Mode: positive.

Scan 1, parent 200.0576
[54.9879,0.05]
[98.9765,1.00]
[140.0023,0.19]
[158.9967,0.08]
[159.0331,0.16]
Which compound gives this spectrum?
Likely calcium adduct ion: CaC7H14NO3+. Confidence 0.58. Observed at 0.9 min.

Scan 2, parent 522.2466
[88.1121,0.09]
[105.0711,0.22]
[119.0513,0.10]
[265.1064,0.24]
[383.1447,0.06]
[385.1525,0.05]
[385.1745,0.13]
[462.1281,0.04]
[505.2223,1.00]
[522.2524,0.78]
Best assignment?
Losses from the precursor: NH3 to 505.2223. Tentative formulas, best first: C28H35F3NO5+ (score 0.54, explains 92%); C26H40N3O4S2+ (score 0.17, explains 92%); C31H37FNO3S+ (score 0.13, explains 92%). Assuming C28H35F3NO5+: fragment formulas: 505.2223 C28H32F3O5+, 383.1447 C20H22F3O4+, 119.0513 C5H8FO2+. Observed at 1.0 min.

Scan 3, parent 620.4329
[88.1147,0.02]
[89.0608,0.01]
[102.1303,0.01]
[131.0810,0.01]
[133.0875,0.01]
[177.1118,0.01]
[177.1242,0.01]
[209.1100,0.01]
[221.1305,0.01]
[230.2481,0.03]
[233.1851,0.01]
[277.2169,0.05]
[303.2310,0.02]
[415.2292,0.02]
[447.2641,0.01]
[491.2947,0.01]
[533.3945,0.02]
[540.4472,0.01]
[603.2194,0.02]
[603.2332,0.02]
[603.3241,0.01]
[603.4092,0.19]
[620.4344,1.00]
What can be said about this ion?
Tentatively Igepal CA, CC(C)(C)CC(C)(C)c1ccc(OCCOCCOCCOCCOCCOCCOCCOCCOCCO)cc1 (C32H58O10, [M+NH4]+). Class: Benzene and substituted derivatives. A better scan would help confirm this. Confidence 0.54. Observed at 1.0 min.
Ranked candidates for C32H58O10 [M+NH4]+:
Igepal CA, CC(C)(C)CC(C)(C)c1ccc(OCCOCCOCCOCCOCCOCCOCCOCCOCCO)cc1: 0.54
CCCCCCCCc1ccc(OCCOCCOCCOCCOCCOCCOCCOCCOCCO)cc1: 0.12
none of these: 0.34
Peaks:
89.0608: C4H9O2+
133.0875: C6H13O3+
177.1118: C8H17O4+
221.1305: C17H17+
230.2481: C14H32NO+
277.2169: C18H29O2+
303.2310: C20H31O2+
603.4092: C32H59O10+ (loss of NH3)
620.4344: precursor

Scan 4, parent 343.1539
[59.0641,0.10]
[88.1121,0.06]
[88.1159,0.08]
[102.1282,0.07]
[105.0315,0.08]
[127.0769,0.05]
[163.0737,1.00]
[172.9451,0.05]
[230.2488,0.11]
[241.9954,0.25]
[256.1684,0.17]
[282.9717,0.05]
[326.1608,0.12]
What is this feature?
The ion is C20H23O5+. Observed at 1.0 min.

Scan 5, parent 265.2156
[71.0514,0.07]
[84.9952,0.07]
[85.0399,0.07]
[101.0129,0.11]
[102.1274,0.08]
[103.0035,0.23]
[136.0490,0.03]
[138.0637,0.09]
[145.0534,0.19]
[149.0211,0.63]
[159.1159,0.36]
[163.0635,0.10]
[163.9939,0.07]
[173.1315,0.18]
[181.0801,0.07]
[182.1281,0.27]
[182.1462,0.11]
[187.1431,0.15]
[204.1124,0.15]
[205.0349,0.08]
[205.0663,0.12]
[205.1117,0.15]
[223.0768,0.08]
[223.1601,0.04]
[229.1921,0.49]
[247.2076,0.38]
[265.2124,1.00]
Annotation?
By mass alone: 102.1274 C6H16N+. Observed at 1.0 min.

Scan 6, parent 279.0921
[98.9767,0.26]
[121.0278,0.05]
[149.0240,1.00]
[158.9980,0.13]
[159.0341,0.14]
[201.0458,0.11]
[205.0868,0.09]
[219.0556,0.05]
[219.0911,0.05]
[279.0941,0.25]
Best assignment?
The ion is C18H16OP+. Some main peaks are unassigned, so the spectrum may be mixed. Observed at 1.0 min.

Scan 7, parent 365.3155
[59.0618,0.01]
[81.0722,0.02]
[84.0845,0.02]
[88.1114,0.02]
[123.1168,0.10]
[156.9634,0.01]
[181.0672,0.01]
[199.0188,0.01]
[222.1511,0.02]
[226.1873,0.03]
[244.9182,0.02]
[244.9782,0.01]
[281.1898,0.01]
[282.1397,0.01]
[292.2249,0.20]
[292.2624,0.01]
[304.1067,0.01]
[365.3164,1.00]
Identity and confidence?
By mass alone: 88.1114 C5H14N+, 59.0618 C2H7N2+. Tentative formulas, best first: C22H41N2O2+ (score 0.40, explains 48%). Observed at 0.9 min.

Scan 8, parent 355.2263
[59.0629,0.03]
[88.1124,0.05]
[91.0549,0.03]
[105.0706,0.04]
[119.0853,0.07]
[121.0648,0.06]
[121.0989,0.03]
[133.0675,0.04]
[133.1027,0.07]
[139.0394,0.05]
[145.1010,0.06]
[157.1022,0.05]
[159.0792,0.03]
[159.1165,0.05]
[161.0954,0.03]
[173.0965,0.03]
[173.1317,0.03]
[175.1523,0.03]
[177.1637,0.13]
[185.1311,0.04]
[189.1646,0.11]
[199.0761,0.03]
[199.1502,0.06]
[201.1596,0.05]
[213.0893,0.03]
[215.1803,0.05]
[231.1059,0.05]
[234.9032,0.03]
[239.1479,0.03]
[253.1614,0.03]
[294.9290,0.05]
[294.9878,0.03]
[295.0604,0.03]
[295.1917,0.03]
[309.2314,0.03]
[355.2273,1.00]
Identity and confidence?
Best ion formula, uncertain: C23H31O3+. Confidence 0.54. Observed at 0.9 min.
Peaks:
91.0549: C7H7+
105.0706: C8H9+
119.0853: C9H11+
121.0648: C8H9O+
133.1027: C10H13+
139.0394: C7H7O3+
145.1010: C11H13+
157.1022: C12H13+ (loss of C11H18O3)
159.0792: C11H11O+ (loss of C12H20O2)
159.1165: C12H15+ (loss of C11H16O3)
161.0954: C11H13O+ (loss of C12H18O2)
173.0965: C12H13O+ (loss of C11H18O2)
173.1317: C13H17+ (loss of C10H14O3)
177.1637: C13H21+ (loss of C10H10O3)
185.1311: C14H17+ (loss of C9H14O3)
189.1646: C14H21+ (loss of C9H10O3)
199.0761: C13H11O2+ (loss of C10H20O)
213.0893: C14H13O2+ (loss of C9H18O)
215.1803: C16H23+ (loss of C7H8O3)
355.2273: precursor

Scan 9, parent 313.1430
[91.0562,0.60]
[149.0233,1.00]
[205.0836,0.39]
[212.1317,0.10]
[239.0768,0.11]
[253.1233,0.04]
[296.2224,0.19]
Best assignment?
Best ion formula, uncertain: C19H21O4+. A better scan would help confirm this. Observed at 0.9 min.

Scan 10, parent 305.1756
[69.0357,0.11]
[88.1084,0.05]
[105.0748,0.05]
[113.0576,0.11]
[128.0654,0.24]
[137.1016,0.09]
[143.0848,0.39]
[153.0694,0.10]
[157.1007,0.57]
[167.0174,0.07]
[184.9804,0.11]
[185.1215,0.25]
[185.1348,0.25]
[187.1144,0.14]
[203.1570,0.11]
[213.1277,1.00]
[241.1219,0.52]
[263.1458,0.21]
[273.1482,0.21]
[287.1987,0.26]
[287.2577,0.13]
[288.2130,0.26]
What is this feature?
Best ion formula, uncertain: C18H25O4+. Confidence 0.79. Observed at 0.9 min.
Ranked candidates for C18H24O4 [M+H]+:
COC(=O)C(C(=O)OC)=C1C=C2C=C(C)CCC2C(C)(C)C1: 0.04
COC(=O)C1Cc2ccccc2C(C)(C(C)C)C1C(=O)OC: 0.04
CCCCc1ccc2c(c1C)CC(C(=O)OC)(C(=O)OC)C2: 0.04
dimethyl 2-[(Z)-1-(4-methylphenyl)hex-1-enyl]propanedioate, CCCCC=C(c1ccc(C)cc1)C(C(=O)OC)C(=O)OC: 0.03
none of these: 0.85
Peaks:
143.0848: C11H11+ (loss of C7H14O4)
153.0694: C12H9+ (loss of C6H16O4)
157.1007: C12H13+ (loss of C6H12O4)
213.1277: C15H17O+ (loss of C3H8O3)
241.1219: C16H17O2+ (loss of C2H8O2)
273.1482: C17H21O3+ (loss of CH4O)

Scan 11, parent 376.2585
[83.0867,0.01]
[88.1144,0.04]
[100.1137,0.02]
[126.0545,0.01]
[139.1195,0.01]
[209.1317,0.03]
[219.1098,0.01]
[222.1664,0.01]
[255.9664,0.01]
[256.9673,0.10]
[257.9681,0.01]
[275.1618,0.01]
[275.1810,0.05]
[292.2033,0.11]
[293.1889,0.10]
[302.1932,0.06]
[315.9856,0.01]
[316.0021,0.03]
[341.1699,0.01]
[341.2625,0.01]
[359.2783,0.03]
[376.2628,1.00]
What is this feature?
Best ion formula, uncertain: C21H34N3O3+. Another ion of the same compound would help confirm this. Observed at 1.0 min.

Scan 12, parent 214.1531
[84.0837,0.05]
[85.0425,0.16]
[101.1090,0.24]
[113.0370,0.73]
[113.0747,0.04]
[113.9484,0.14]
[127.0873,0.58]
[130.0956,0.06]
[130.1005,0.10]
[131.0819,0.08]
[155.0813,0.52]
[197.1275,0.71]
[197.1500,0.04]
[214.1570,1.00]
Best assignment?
Best ion formula, uncertain: C10H20N3O2+. Confidence 0.74. Observed at 0.9 min.
Peaks:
127.0873: C6H11N2O+ (loss of C4H9NO)
131.0819: C5H11N2O2+ (loss of C5H9N)
155.0813: C7H11N2O2+ (loss of C3H9N)
197.1275: C10H17N2O2+ (loss of NH3)
214.1570: precursor

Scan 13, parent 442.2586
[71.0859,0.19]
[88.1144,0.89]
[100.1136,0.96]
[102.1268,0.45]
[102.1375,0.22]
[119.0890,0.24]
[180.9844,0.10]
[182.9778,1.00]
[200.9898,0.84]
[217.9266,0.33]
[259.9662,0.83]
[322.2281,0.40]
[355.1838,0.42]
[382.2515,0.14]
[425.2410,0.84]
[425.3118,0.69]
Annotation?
By mass alone: 102.1268 C6H16N+, 100.1136 C6H14N+, 71.0859 C5H11+. Observed at 1.0 min.

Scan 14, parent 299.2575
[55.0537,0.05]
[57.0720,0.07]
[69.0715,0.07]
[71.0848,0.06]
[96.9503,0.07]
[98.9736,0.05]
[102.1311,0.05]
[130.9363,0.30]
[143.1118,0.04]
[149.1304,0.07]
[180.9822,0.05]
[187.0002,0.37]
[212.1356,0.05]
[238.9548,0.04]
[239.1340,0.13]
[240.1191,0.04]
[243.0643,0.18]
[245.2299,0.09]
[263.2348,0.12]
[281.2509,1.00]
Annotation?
The ion is C18H35O3+. A better scan would help confirm this. Observed at 0.9 min.

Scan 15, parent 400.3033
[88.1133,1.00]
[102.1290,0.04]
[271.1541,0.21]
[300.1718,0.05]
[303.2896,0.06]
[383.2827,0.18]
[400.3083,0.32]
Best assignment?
Best ion formula, uncertain: C22H42NO5+. A better scan would help confirm this. Confidence 0.89. Observed at 1.0 min.
Peaks:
271.1541: C14H23O5+ (loss of C8H19N)
303.2896: C18H39O3+ (loss of C4H3NO2)
383.2827: C22H39O5+ (loss of NH3)
400.3083: precursor

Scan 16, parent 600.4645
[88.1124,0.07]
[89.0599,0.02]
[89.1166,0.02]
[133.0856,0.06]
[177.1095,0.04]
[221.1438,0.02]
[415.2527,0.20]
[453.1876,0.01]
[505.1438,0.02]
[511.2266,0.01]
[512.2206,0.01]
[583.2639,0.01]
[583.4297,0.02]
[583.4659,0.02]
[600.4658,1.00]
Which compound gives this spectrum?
Best ion formula, uncertain: C30H66NO10+. Class: Organooxygen compounds. Confidence 0.89. Observed at 1.0 min.
Peaks:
89.0599: C4H9O2+
133.0856: C6H13O3+
415.2527: C18H39O10+ (loss of C12H27N)
600.4658: precursor

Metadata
Species: Mus musculus
This injection: enos background: +/+; material: retina; genotype: db/db; health: diabetic
Data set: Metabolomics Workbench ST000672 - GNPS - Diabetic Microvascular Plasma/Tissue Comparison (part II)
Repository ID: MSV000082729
